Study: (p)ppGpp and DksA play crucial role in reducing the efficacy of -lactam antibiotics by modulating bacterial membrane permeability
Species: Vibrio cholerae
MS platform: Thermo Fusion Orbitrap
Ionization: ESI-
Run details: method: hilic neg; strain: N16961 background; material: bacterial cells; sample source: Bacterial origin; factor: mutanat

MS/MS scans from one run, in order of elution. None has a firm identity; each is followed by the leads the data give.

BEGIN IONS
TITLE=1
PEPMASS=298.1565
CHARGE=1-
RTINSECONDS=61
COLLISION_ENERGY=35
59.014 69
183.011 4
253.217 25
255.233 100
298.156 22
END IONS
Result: Composition C16H25O3S-; not identified further. The selected precursor is its M+1 isotope peak.

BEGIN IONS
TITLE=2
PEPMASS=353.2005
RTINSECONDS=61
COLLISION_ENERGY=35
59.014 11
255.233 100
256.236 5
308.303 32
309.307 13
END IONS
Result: C16H33O6S-; most likely C14H30O4S as [M+CH3COO]-. No structure assigned. Another ion of the same compound would help confirm this. The spectrum may be mixed.
Peak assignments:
- 59.014: C2H3O2-
- 255.233: C16H31O2- loss of H2O4S

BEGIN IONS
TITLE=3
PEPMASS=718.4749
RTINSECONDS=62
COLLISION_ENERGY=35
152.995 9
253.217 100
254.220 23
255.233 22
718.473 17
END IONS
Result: Tentative composition C38H70O10P-.

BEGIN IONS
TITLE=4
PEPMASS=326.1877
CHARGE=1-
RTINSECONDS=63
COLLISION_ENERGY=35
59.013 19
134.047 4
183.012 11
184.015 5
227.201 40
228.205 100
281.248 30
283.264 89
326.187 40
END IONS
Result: Composition C18H29O3S-; not identified further. The selected precursor is its M+1 isotope peak. The spectrum may be mixed.

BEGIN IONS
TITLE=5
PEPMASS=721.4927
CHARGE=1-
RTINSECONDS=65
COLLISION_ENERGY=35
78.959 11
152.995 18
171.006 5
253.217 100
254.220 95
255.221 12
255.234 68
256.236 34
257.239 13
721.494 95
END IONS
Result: Composition C38H72O10P-; not identified further. The selected precursor is its M+2 isotope peak.

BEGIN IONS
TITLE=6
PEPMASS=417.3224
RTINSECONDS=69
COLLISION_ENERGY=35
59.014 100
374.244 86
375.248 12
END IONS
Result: Composition C23H45O6-; not identified further. A better scan would help confirm this.
Peak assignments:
- 59.014: C2H3O2-

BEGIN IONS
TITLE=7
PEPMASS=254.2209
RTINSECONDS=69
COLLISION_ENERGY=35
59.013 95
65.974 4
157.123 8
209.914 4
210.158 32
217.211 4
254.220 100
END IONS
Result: Tentative composition C16H29O2-. The selected precursor is its M+1 isotope peak.

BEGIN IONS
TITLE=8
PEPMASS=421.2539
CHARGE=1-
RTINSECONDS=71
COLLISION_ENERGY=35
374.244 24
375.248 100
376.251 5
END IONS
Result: Composition C22H34N3O5-; not identified further. The selected precursor is its M+1 isotope peak.
